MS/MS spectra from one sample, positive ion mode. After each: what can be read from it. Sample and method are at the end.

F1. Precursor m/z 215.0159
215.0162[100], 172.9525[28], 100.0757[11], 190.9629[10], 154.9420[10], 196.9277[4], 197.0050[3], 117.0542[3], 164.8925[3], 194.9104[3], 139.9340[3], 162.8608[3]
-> Likely inorganic or metal-containing ion. tR 0.3 min.

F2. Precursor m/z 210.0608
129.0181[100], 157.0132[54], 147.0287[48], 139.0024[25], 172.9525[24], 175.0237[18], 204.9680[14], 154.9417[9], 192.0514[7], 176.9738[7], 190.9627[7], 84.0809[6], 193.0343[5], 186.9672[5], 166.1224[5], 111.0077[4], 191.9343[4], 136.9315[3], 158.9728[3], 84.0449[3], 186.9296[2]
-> [M+NH4]+ of C6H8O7, probably Citric acid, O=C(O)CC(O)(CC(=O)O)C(=O)O. Class: Carboxylic acids and derivatives. tR 0.4 min.
Candidates for C6H8O7 [M+NH4]+, with the chance of each: Citric acid, O=C(O)CC(O)(CC(=O)O)C(=O)O: 90% | something else: 10%
Peak assignments: 193.0343 C6H9O7+ (loss of NH3) | 175.0237 C6H7O6+ (loss of H2O + NH3) | 157.0132 C6H5O5+ (loss of 2 H2O + NH3) | 147.0287 C5H7O5+ (loss of CH5NO2) | 129.0181 C5H5O4+ (loss of CH7NO3) | 111.0077 C5H3O3+ (loss of CH9NO4)

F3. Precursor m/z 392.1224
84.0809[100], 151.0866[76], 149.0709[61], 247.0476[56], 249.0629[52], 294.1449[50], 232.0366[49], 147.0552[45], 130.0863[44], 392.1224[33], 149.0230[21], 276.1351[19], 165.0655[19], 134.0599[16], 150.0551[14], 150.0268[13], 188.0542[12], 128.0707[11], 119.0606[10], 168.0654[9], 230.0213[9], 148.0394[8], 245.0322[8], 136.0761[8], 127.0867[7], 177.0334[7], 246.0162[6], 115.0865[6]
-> Losses from the precursor: H3PO4 to 294.1449. By mass alone: 168.0654 C8H10NO3+, 165.0655 C8H9N2O2+, 151.0866 C8H11N2O+, 149.0230 C8H5O3+, 136.0761 C8H10NO+, 130.0863 C6H12NO2+, 128.0707 C6H10NO2+, 127.0867 C6H11N2O+, 119.0606 C7H7N2+, 115.0865 C5H11N2O+, 84.0809 C5H10N+. Often a marker: 149.0230 (phthalate), 84.0809 (lysine or pipecolate immonium); isomers are possible. Formula: undetermined. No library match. tR 0.6 min.

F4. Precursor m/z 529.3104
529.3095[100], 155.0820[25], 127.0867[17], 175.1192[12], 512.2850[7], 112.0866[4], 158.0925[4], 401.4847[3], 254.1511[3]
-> By mass alone: 158.0925 C6H12N3O2+, 155.0820 C7H11N2O2+, 127.0867 C6H11N2O+, 112.0866 C5H10N3+. Tentative formulas, best first: C25H42N6NaO5+ 0.10. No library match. tR 0.6 min.

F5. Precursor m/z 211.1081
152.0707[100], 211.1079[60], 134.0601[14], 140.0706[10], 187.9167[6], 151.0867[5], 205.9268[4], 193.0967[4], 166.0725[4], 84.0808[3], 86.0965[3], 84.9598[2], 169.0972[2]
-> Tentatively CC(=O)NCc1c(CO)cnc(C)c1O (C10H14N2O3, [M+H]+). Class: Pyridines and derivatives. tR 0.7 min.
Candidates for C10H14N2O3 [M+H]+, with the chance of each: CC(=O)NCc1c(CO)cnc(C)c1O: 62% | CC(=O)NCc1c(C)cc(C)n(O)c1=O: 4% | CC(=O)OCc1cnc(C)c(O)c1CN: 4% | something else: 30%
Peak assignments: 211.1079 C10H15N2O3+ precursor | 193.0967 C10H13N2O2+ (loss of H2O) | 152.0707 C8H10NO2+ (loss of C2H5NO) | 151.0867 C8H11N2O+ (loss of C2H4O2) | 140.0706 C7H10NO2+ (loss of C3H5NO) | 134.0601 C8H8NO+ (loss of C2H7NO2)

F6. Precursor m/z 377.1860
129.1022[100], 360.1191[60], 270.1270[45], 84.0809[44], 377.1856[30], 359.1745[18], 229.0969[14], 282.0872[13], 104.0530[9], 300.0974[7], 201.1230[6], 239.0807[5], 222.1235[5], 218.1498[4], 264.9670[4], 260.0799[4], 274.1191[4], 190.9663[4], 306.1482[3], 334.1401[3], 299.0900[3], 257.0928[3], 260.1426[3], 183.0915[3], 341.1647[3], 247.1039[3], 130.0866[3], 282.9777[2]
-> Losses from the precursor: H2O to 359.1745. By mass alone: 129.1022 C6H13N2O+, 84.0809 C5H10N+. Often a marker: 84.0809 (lysine or pipecolate immonium); isomers are possible. Formula: undetermined. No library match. tR 2.1 min.

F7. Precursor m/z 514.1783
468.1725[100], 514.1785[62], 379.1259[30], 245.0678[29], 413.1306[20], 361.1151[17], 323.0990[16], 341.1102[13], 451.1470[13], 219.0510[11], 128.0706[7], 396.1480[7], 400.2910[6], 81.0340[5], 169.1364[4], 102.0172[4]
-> Losses from the precursor: CH2O2 to 468.1725. By mass alone: 128.0706 C6H10NO2+. Formula: undetermined. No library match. tR 2.1 min.

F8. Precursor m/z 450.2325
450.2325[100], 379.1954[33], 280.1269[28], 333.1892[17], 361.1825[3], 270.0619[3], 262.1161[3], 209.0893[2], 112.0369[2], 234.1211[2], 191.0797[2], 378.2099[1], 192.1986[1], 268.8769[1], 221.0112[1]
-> Likely formula C19H33N5O6 ([M+Na]+, ion C19H33N5NaO6+). Class: Polypeptides. tR 2.1 min.
Candidates for C19H33N5O6 [M+Na]+, with the chance of each: CC(N)C(=O)N1CCCC1C(=O)NC(C)C(=O)NC(C(=O)NC(C)C(=O)O)C(C)C (in silico): 8% | CC(NC(=O)C(NC(=O)C(C)NC(=O)C(C)NC(=O)C1CCCN1)C(C)C)C(=O)O (in silico): 5% | something else: 87%
Peak assignments: 450.2325 C19H33N5NaO6+ precursor | 379.1954 C16H28N4NaO5+ (loss of C3H5NO) | 333.1892 C15H26N4NaO3+ (loss of C4H7NO3) | 280.1269 C11H19N3NaO4+ (loss of C8H14N2O2) | 262.1161 C11H17N3NaO3+ (loss of C8H16N2O3) | 234.1211 C10H17N3NaO2+ | 209.0893 C8H14N2NaO3+ | 191.0797 C8H12N2NaO2+ | 112.0369 C3H7NNaO2+

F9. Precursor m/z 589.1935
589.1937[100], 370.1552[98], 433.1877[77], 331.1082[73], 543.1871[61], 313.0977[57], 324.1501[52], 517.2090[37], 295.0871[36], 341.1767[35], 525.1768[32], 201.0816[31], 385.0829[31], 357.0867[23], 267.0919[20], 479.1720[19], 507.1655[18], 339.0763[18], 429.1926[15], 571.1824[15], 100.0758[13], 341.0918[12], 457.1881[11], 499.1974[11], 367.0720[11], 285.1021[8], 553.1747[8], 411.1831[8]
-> Losses from the precursor: H2O to 571.1824, CH2O2 to 543.1871, CH2O2 + H2O to 525.1768. Tentative formulas, best first: C30H29N4O9+ 0.52. The first would be C30H28N4O9 as [M+H]+. Assuming C30H29N4O9+: main product ions: 571.1824 C30H27N4O8+, 543.1871 C29H27N4O7+, 525.1768 C29H25N4O6+, 517.2090 C28H29N4O6+, 499.1974 C28H27N4O5+, 479.1720 C28H23N4O4+, 457.1881 C26H25N4O4+, 433.1877 C24H25N4O4+, 429.1926 C25H25N4O3+, 385.0829 C22H13N2O5+, 370.1552 C23H20N3O2+, 357.0867 C21H13N2O4+, 341.1767 C22H21N4+, 341.0918 C21H13N2O3+, 339.0763 C21H11N2O3+, 331.1082 C20H15N2O3+, 324.1501 C22H18N3+, 313.0977 C20H13N2O2+, 295.0871 C20H11N2O+, 285.1021 C19H13N2O+, 267.0919 C19H11N2+, 100.0758 C5H10NO+. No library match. tR 2.3 min.

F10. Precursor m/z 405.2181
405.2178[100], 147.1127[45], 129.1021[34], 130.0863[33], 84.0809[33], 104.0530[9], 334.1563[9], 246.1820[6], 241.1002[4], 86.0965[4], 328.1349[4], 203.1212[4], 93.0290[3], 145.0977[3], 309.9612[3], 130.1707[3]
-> By mass alone: 147.1127 C6H15N2O2+, 130.0863 C6H12NO2+, 129.1021 C6H13N2O+, 86.0965 C5H12N+, 84.0809 C5H10N+. Often a marker: 84.0809 (lysine or pipecolate immonium); isomers are possible. Tentative formulas, best first: C25H29N2O3+ 0.35. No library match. tR 2.3 min.

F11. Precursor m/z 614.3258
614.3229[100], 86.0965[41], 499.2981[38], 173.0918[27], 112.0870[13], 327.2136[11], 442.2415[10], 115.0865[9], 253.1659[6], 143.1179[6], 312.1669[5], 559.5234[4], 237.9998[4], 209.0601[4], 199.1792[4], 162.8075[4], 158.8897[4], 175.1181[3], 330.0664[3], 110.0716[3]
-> By mass alone: 173.0918 C7H13N2O3+, 143.1179 C7H15N2O+, 115.0865 C5H11N2O+, 112.0870 C5H10N3+, 110.0716 C5H8N3+, 86.0965 C5H12N+. Often a marker: 86.0965 (leucine or isoleucine immonium); isomers are possible. Formula: undetermined. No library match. tR 2.4 min.

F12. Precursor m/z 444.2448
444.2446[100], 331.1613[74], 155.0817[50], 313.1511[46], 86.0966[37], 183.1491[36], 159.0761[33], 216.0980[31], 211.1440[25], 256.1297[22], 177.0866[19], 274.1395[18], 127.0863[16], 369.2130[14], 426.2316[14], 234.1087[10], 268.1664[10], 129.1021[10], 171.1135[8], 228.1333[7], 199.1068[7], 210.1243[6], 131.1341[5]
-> Likely formula C19H33N5O7 ([M+H]+, ion C19H34N5O7+). tR 2.4 min.
Peak assignments: 444.2446 C19H34N5O7+ precursor | 369.2130 C17H29N4O5+ (loss of C2H5NO2) | 331.1613 C13H23N4O6+ (loss of C6H11NO) | 313.1511 C13H21N4O5+ (loss of C6H13NO2) | 274.1395 C11H20N3O5+ (loss of C8H14N2O2) | 268.1664 C13H22N3O3+ (loss of C6H12N2O4) | 256.1297 C11H18N3O4+ (loss of C8H16N2O3) | 234.1087 C8H16N3O5+ | 216.0980 C8H14N3O4+ | 211.1440 C11H19N2O2+ | 210.1243 C10H16N3O2+ | 183.1491 C10H19N2O+ | 177.0866 C6H13N2O4+ | 171.1135 C8H15N2O2+ | 159.0761 C6H11N2O3+ | 155.0817 C7H11N2O2+ | 129.1021 C6H13N2O+ | 127.0863 C6H11N2O+ | 86.0966 C5H12N+

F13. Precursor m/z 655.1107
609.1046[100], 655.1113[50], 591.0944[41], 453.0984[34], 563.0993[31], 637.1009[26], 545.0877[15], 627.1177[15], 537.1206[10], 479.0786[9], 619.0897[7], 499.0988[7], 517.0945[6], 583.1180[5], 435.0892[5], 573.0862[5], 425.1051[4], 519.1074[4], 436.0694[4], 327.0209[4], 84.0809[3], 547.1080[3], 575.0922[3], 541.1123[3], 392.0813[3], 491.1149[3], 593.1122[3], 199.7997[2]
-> Losses from the precursor: H2O to 637.1009, CH2O2 to 609.1046, CH2O2 + H2O to 591.0944. Formula: undetermined. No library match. tR 2.4 min.

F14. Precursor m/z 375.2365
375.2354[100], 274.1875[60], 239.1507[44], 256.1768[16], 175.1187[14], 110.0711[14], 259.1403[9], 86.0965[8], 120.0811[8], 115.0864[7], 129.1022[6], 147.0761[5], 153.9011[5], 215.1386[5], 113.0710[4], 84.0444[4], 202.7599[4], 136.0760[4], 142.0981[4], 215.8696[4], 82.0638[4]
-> By mass alone: 147.0761 C5H11N2O3+, 136.0760 C8H10NO+, 129.1022 C6H13N2O+, 120.0811 C8H10N+, 115.0864 C5H11N2O+, 113.0710 C5H9N2O+, 110.0711 C5H8N3+, 86.0965 C5H12N+, 84.0444 C4H6NO+. Often a marker: 110.0711 (histidine immonium); isomers are possible. Formula: undetermined. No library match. tR 2.5 min.

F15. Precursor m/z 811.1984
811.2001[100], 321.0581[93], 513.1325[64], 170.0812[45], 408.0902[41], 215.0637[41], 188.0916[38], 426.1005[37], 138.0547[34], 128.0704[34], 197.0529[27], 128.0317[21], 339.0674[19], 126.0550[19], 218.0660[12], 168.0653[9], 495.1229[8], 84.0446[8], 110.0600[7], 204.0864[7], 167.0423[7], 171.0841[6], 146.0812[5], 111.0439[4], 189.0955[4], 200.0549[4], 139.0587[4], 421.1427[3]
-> By mass alone: 170.0812 C8H12NO3+, 168.0653 C8H10NO3+, 146.0812 C6H12NO3+, 138.0547 C7H8NO2+, 128.0704 C6H10NO2+, 126.0550 C6H8NO2+, 110.0600 C6H8NO+, 84.0446 C4H6NO+. Formula: undetermined. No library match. tR 2.6 min.

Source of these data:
Sample origin: Escherichia coli
MS platform: Q Exactive
Preparation in this study: Extracts of bacterial cultures analysed by LC-MS/MS on a Q Exactive for feature-based molecular networking.
Strain: Nissle
Study: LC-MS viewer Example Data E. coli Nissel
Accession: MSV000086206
